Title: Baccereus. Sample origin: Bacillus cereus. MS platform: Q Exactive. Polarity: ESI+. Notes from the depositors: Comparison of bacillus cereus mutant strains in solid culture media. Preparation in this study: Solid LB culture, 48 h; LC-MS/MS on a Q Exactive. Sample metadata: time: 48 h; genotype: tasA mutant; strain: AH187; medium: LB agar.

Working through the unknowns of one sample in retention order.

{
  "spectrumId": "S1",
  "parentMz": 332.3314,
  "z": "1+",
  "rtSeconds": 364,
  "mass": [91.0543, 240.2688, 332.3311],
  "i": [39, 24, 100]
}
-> [M]+ of C23H42N; a weak lead is Benzyl-dimethyl-tetradecylammonium, CCCCCCCCCCCCCC[N+](C)(C)Cc1ccccc1 or something close to it.
Fragment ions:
332.3311 precursor
240.2688 C16H34N+
91.0543 C7H7+
Candidates, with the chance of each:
Benzyl-dimethyl-tetradecylammonium, CCCCCCCCCCCCCC[N+](C)(C)Cc1ccccc1 as [M]+ (0.60)
Piptamine(antibiotic), CCCCCCCCCCCCCCCN(C)Cc1ccccc1 as [M+H]+ (0.04)
N-benzyl-14-methylpentadecan-1-amine, CC(C)CCCCCCCCCCCCCNCc1ccccc1 as [M+H]+ (0.03)
something else (0.33)

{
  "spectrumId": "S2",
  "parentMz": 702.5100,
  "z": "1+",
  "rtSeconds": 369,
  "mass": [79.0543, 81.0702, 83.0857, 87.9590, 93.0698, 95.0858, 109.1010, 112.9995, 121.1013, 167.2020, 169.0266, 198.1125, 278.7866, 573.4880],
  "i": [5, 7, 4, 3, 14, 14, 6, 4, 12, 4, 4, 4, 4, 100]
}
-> [M+NH4]+ of C38H69O8P; a weak lead is CCC=CCC=CCC=CCCCCCCCC(=O)OC(COC(=O)CCCCCCCCCCCCCCC)COP(=O)(O)OC or something close to it. Likely class: Glycerophospholipids.
Fragment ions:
573.4880 C37H65O4+
169.0266 C4H10O5P+
121.1013 C9H13+
109.1010 C8H13+
95.0858 C7H11+
93.0698 C7H9+
81.0702 C6H9+
79.0543 C6H7+
Candidates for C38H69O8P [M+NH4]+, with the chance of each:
CCC=CCC=CCC=CCCCCCCCC(=O)OC(COC(=O)CCCCCCCCCCCCCCC)COP(=O)(O)OC (0.59)
CCC=CCC=CCC=CCCCCCCCC(=O)OCC(COP(=O)(O)OC)OC(=O)CCCCCCCCCCCCCCC (in silico) (0.04)
something else (0.37)

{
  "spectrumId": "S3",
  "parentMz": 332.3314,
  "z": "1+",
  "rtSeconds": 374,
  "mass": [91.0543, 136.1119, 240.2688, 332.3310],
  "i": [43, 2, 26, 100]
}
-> [M]+ of C23H42N; a weak lead is Benzyl-dimethyl-tetradecylammonium, CCCCCCCCCCCCCC[N+](C)(C)Cc1ccccc1 or something close to it. Likely class: Benzene and substituted derivatives.
Fragment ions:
332.3310 precursor
240.2688 C16H34N+
91.0543 C7H7+
Candidates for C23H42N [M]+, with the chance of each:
Benzyl-dimethyl-tetradecylammonium, CCCCCCCCCCCCCC[N+](C)(C)Cc1ccccc1 (0.54)
something else (0.46)

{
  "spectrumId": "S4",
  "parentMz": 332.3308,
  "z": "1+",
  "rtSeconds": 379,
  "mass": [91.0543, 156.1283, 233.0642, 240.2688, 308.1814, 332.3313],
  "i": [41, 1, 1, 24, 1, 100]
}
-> [M]+ of C23H42N; a weak lead is Benzyl-dimethyl-tetradecylammonium, CCCCCCCCCCCCCC[N+](C)(C)Cc1ccccc1 or something close to it.
Fragment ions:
332.3313 precursor
240.2688 C16H34N+
91.0543 C7H7+
Candidates, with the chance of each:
Benzyl-dimethyl-tetradecylammonium, CCCCCCCCCCCCCC[N+](C)(C)Cc1ccccc1 as [M]+ (0.60)
Piptamine(antibiotic), CCCCCCCCCCCCCCCN(C)Cc1ccccc1 as [M+H]+ (0.04)
N-benzylhexadecan-1-amine, CCCCCCCCCCCCCCCCNCc1ccccc1 as [M+H]+ (0.03)
something else (0.33)

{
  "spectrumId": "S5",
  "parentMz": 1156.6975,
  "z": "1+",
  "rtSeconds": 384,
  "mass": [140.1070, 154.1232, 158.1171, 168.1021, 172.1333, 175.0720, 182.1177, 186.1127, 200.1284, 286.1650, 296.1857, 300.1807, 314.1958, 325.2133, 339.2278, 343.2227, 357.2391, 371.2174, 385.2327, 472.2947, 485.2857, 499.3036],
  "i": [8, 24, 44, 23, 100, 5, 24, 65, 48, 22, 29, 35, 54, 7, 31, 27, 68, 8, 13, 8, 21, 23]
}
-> [M+NH4]+ of C56H94N6O18; a weak lead is CC(C)CC1OC(=O)C(C(C)C)NC(=O)C(C(C)C)OC(=O)C(C)NC(=O)C(C(C)C)OC(=O)C(C(C)C)NC(=O)C(C(C)C)OC(=O)C(C)NC(=O)C(CC(C)C)OC(=O)C(C(C)C)NC(=O)C(C(C)C)OC(=O)C(C)NC1=O or something close to it. Likely class: Peptidomimetics.
Fragment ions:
385.2327 C19H33N2O6+
371.2174 C18H31N2O6+
343.2227 C17H31N2O5+
339.2278 C18H31N2O4+
314.1958 C16H28NO5+
300.1807 C15H26NO5+
296.1857 C16H26NO4+
286.1650 C14H24NO5+
200.1284 C10H18NO3+
186.1127 C9H16NO3+
182.1177 C10H16NO2+
172.1333 C9H18NO2+
168.1021 C9H14NO2+
158.1171 C8H16NO2+
154.1232 C9H16NO+
140.1070 C8H14NO+

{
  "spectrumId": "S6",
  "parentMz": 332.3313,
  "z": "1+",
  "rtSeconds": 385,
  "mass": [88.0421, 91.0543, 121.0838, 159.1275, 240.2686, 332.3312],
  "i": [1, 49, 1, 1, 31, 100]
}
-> [M]+ of C23H42N; a weak lead is Benzyl-dimethyl-tetradecylammonium, CCCCCCCCCCCCCC[N+](C)(C)Cc1ccccc1 or something close to it. Likely class: Benzene and substituted derivatives.
Fragment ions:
332.3312 precursor
240.2686 C16H34N+
91.0543 C7H7+
Candidates, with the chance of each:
Benzyl-dimethyl-tetradecylammonium, CCCCCCCCCCCCCC[N+](C)(C)Cc1ccccc1 as [M]+ (0.60)
Piptamine(antibiotic), CCCCCCCCCCCCCCCN(C)Cc1ccccc1 as [M+H]+ (0.05)
N-benzylhexadecan-1-amine, CCCCCCCCCCCCCCCCNCc1ccccc1 as [M+H]+ (0.04)
something else (0.31)

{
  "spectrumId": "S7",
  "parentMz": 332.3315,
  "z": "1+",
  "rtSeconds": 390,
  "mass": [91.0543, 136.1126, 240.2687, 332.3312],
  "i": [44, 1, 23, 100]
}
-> [M]+ of C23H42N; a weak lead is Benzyl-dimethyl-tetradecylammonium, CCCCCCCCCCCCCC[N+](C)(C)Cc1ccccc1 or something close to it. Likely class: Benzene and substituted derivatives.
Fragment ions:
332.3312 precursor
240.2687 C16H34N+
91.0543 C7H7+
Candidates, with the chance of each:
Benzyl-dimethyl-tetradecylammonium, CCCCCCCCCCCCCC[N+](C)(C)Cc1ccccc1 as [M]+ (0.62)
Piptamine(antibiotic), CCCCCCCCCCCCCCCN(C)Cc1ccccc1 as [M+H]+ (0.04)
N-benzylhexadecan-1-amine, CCCCCCCCCCCCCCCCNCc1ccccc1 as [M+H]+ (0.03)
something else (0.31)

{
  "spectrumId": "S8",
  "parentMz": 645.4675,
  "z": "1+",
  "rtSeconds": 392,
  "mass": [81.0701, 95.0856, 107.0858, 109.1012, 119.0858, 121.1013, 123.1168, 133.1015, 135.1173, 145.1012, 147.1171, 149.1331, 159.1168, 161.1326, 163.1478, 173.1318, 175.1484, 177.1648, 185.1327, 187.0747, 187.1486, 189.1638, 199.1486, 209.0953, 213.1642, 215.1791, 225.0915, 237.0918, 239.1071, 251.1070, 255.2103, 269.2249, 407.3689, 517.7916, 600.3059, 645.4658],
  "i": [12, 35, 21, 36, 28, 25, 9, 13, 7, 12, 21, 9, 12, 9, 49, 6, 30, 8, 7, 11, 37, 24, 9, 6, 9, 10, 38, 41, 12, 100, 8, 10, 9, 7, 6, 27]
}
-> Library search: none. Candidate ion formulas, none certain: C46H61O2+, score 0.57. Top candidate: [M+H]+ of C46H60O2. If C46H61O2+: fragment formulas: 407.3689 C30H47+, 255.2103 C19H27+, 251.1070 C17H15O2+, 239.1071 C16H15O2+, 237.0918 C16H13O2+, 225.0915 C15H13O2+, 215.1791 C16H23+, 213.1642 C16H21+, 209.0953 C15H13O+, 199.1486 C15H19+, 189.1638 C14H21+, 187.1486 C14H19+, 187.0747 C12H11O2+, 185.1327 C14H17+, 177.1648 C13H21+, 175.1484 C13H19+, 173.1318 C13H17+, 163.1478 C12H19+, 161.1326 C12H17+, 159.1168 C12H15+, 149.1331 C11H17+, 147.1171 C11H15+, 145.1012 C11H13+, 135.1173 C10H15+, 133.1015 C10H13+, 123.1168 C9H15+, 121.1013 C9H13+, 119.0858 C9H11+, 109.1012 C8H13+, 107.0858 C8H11+, 95.0856 C7H11+, 81.0701 C6H9+.

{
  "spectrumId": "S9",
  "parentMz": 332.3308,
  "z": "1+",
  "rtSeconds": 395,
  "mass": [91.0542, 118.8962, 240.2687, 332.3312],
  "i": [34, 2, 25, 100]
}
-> [M]+ of C23H42N; a weak lead is Benzyl-dimethyl-tetradecylammonium, CCCCCCCCCCCCCC[N+](C)(C)Cc1ccccc1 or something close to it.
Fragment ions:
332.3312 precursor
240.2687 C16H34N+
91.0542 C7H7+
Candidates, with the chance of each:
Benzyl-dimethyl-tetradecylammonium, CCCCCCCCCCCCCC[N+](C)(C)Cc1ccccc1 as [M]+ (0.60)
Piptamine(antibiotic), CCCCCCCCCCCCCCCN(C)Cc1ccccc1 as [M+H]+ (0.04)
something else (0.36)

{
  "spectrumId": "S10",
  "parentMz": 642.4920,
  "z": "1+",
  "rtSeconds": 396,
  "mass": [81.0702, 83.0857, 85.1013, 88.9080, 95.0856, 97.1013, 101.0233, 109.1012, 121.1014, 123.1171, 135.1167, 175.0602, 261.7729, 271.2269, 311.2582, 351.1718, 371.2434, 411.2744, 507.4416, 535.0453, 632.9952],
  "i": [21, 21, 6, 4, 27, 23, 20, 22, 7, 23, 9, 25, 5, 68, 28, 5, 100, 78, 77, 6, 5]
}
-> C36H68NO8+; most likely C36H64O8 as [M+NH4]+. No structure assigned. Likely class: Glycerolipids.
Fragment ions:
507.4416 C32H59O4+
411.2744 C23H39O6+
371.2434 C20H35O6+
311.2582 C19H35O3+
271.2269 C16H31O3+
175.0602 C7H11O5+
135.1167 C10H15+
123.1171 C9H15+
121.1014 C9H13+
109.1012 C8H13+
101.0233 C4H5O3+
97.1013 C7H13+
95.0856 C7H11+
85.1013 C6H13+
83.0857 C6H11+
81.0702 C6H9+

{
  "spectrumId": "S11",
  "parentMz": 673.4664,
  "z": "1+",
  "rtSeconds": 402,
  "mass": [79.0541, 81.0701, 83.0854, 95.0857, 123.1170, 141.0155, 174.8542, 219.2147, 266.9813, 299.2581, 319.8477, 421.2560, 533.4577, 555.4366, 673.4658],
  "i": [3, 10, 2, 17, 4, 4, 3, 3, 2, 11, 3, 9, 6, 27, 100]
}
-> C38H66NaO8+; most likely C38H66O8 as [M+Na]+. No structure assigned.
Fragment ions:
673.4658 precursor
555.4366 C34H60NaO4+
533.4577 C34H61O4+
421.2560 C22H38NaO6+
299.2581 C18H35O3+
141.0155 C4H6NaO4+
123.1170 C9H15+
95.0857 C7H11+
83.0854 C6H11+
81.0701 C6H9+
79.0541 C6H7+

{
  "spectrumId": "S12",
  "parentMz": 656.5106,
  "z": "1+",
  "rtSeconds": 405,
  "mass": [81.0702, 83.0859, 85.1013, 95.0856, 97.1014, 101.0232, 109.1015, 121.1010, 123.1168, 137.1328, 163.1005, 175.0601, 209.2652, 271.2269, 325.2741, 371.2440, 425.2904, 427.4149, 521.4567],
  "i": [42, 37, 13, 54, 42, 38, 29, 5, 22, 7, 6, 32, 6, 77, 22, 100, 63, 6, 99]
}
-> Tentative composition C37H70NO8+.
Fragment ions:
521.4567 C33H61O4+
427.4149 C27H55O3+
425.2904 C24H41O6+
371.2440 C20H35O6+
325.2741 C20H37O3+
271.2269 C16H31O3+
175.0601 C7H11O5+
137.1328 C10H17+
123.1168 C9H15+
121.1010 C9H13+
109.1015 C8H13+
101.0232 C4H5O3+
97.1014 C7H13+
95.0856 C7H11+
85.1013 C6H13+
83.0859 C6H11+
81.0702 C6H9+

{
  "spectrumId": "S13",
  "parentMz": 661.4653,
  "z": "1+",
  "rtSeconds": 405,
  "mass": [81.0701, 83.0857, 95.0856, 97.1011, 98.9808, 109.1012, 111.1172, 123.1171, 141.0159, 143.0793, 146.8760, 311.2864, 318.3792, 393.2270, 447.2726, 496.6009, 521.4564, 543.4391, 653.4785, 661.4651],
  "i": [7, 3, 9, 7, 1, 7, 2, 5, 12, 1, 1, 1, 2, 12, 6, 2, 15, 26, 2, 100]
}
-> Tentative composition C37H66NaO8+.
Fragment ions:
661.4651 precursor
447.2726 C24H40NaO6+
393.2270 C22H33O6+
141.0159 C4H6NaO4+
123.1171 C9H15+
111.1172 C8H15+
109.1012 C8H13+
97.1011 C7H13+
95.0856 C7H11+
83.0857 C6H11+
81.0701 C6H9+

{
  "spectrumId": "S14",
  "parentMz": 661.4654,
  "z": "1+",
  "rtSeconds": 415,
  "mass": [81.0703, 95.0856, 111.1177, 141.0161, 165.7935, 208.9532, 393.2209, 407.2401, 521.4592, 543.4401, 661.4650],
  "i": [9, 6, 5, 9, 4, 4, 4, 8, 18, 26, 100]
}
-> Tentative composition C37H66NaO8+.
Fragment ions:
661.4650 precursor
521.4592 C33H61O4+
407.2401 C21H36NaO6+
141.0161 C4H6NaO4+
111.1177 C8H15+
95.0856 C7H11+
81.0703 C6H9+

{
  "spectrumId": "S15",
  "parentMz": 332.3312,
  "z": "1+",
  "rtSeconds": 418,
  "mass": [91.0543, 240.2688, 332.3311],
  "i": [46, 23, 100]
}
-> [M]+ of C23H42N; a weak lead is Benzyl-dimethyl-tetradecylammonium, CCCCCCCCCCCCCC[N+](C)(C)Cc1ccccc1 or something close to it. Likely class: Benzene and substituted derivatives.
Fragment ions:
332.3311 precursor
240.2688 C16H34N+
91.0543 C7H7+
Candidates, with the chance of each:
Benzyl-dimethyl-tetradecylammonium, CCCCCCCCCCCCCC[N+](C)(C)Cc1ccccc1 as [M]+ (0.65)
Piptamine(antibiotic), CCCCCCCCCCCCCCCN(C)Cc1ccccc1 as [M+H]+ (0.05)
N-benzylhexadecan-1-amine, CCCCCCCCCCCCCCCCNCc1ccccc1 as [M+H]+ (0.04)
something else (0.26)

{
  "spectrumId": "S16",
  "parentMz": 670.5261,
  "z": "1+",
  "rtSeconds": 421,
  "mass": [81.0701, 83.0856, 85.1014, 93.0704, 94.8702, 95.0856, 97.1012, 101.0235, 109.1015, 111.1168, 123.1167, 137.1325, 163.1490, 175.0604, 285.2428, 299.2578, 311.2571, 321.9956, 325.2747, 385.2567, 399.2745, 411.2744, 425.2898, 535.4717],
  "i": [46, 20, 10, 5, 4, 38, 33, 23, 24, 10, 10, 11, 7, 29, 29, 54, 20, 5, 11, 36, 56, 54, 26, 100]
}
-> C38H72NO8+; most likely C38H68O8 as [M+NH4]+. No structure assigned. Likely class: Glycerolipids.
Fragment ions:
535.4717 C34H63O4+
425.2898 C24H41O6+
411.2744 C23H39O6+
399.2745 C22H39O6+
325.2747 C20H37O3+
311.2571 C19H35O3+
299.2578 C18H35O3+
285.2428 C17H33O3+
175.0604 C7H11O5+
163.1490 C12H19+
137.1325 C10H17+
123.1167 C9H15+
111.1168 C8H15+
109.1015 C8H13+
101.0235 C4H5O3+
97.1012 C7H13+
95.0856 C7H11+
93.0704 C7H9+
85.1014 C6H13+
83.0856 C6H11+
81.0701 C6H9+
